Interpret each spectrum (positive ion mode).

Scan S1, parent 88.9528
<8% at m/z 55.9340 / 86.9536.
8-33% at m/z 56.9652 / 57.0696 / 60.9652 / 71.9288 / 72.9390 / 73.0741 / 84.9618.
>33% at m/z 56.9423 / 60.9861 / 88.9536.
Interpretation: Reads as inorganic or metal-containing ion. Estimated probability 0.80. Observed at 618 s.

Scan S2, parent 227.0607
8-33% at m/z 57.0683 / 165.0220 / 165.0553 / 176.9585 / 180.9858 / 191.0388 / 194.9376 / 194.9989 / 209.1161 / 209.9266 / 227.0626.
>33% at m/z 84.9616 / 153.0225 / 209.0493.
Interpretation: [M+H]+ of C8H10N4O2S; best candidate, uncertain: OCC(O)CSc1ncnc2[nH]cnc12. Estimated probability 0.68. Observed at 634 s.
Fragment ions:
- m/z 153.0225 C5H5N4S+ loss of C3H6O2
- m/z 165.0220 C6H5N4S+ loss of C2H6O2
- m/z 191.0388 C8H7N4S+ loss of 2 H2O
- m/z 209.0493 C8H9N4OS+ loss of H2O
Candidates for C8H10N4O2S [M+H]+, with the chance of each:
- OCC(O)CSc1ncnc2[nH]cnc12 (68%)
- not listed (32%)

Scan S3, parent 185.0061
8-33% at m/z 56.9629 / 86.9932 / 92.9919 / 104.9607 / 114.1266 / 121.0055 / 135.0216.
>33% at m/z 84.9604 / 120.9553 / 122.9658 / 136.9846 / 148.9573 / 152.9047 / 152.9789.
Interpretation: Reads as inorganic or metal-containing ion. Estimated probability 0.65. Observed at 616 s.

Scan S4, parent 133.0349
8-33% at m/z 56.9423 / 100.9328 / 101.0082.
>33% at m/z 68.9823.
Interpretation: Reads as magnesium adduct ion (MgC3H9O4+). Estimated probability 0.74. Observed at 630 s.

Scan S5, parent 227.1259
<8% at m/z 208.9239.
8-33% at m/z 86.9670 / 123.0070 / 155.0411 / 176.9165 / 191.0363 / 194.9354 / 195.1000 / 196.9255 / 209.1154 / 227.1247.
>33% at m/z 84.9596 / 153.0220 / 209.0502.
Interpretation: Neutral losses: H2O to 209.1154, CH4O to 195.1000. Observed at 637 s.

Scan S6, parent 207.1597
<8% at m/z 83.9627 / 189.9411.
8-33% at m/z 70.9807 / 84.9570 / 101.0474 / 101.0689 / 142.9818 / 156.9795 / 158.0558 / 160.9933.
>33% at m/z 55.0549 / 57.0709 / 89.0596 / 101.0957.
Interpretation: [M+H]+ of C10H22O4; a weak lead is Triethylene glycol monobutyl ether, CCCCOCCOCCOCCO or something close to it. Estimated probability 0.57. Observed at 628 s.
Fragment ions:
- m/z 55.0549 C4H7+
- m/z 89.0596 C4H9O2+
- m/z 101.0957 C6H13O+
Candidates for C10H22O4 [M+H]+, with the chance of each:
- Triethylene glycol monobutyl ether, CCCCOCCOCCOCCO (33%)
- not listed (67%)

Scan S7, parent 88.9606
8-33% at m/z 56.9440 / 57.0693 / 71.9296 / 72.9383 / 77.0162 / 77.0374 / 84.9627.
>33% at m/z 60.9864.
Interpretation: Reads as inorganic or metal-containing ion. Estimated probability 0.80. Observed at 625 s.

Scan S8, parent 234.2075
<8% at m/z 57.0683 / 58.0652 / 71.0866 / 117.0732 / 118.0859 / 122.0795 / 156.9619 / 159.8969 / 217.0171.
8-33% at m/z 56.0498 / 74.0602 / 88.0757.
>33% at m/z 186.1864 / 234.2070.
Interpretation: The ion is C12H28NO3+. A better scan would help confirm this. Observed at 623 s.

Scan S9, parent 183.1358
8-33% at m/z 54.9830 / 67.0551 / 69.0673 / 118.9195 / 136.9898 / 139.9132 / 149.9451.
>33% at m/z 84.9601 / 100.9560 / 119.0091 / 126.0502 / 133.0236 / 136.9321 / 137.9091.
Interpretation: No confident match or formula. Observed at 638 s.

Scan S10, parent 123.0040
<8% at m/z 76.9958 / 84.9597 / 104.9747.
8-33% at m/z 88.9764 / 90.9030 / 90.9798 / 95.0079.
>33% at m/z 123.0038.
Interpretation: Reads as inorganic or metal-containing ion. Estimated probability 0.80. Observed at 617 s.

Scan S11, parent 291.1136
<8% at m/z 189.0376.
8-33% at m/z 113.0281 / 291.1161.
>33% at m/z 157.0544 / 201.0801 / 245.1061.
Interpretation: Neutral losses: CH2O2 to 245.1061. Ranked ion formulas (unconfirmed): C10H19N4O4S+ (62% of fragment height). Observed at 628 s.

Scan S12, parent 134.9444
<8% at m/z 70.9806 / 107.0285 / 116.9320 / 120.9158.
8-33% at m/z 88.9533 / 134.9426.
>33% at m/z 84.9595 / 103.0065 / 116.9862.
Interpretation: Reads as inorganic or metal-containing ion. Estimated probability 0.80. Observed at 624 s.

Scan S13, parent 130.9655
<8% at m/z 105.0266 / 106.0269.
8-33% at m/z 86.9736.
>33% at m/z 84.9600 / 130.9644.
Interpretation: Reads as inorganic or metal-containing ion. A better scan would help confirm this. Estimated probability 0.78. Observed at 637 s.

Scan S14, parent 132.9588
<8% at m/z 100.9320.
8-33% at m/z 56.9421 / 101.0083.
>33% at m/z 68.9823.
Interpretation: Reads as inorganic or metal-containing ion. Estimated probability 0.80. Observed at 638 s.

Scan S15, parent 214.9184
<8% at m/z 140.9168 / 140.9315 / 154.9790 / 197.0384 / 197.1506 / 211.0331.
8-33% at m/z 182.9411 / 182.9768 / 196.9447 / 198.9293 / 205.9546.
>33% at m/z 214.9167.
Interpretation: Reads as inorganic or metal-containing ion. Estimated probability 0.65. Observed at 634 s.

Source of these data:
Organism: Mus musculus
Instrument: 6545 Q-TOF LC/MS
Preparation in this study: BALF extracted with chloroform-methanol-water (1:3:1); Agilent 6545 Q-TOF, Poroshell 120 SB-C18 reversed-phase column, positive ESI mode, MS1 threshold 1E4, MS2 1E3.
Sample metadata: latitude and longitude as deposited: 40.00 N, 83.02 W; health: healthy; treatment: no ARDS, untreated; extract: chloroform-methanol-water (1:3:1); material: bronchoalveolar lavage fluid
Data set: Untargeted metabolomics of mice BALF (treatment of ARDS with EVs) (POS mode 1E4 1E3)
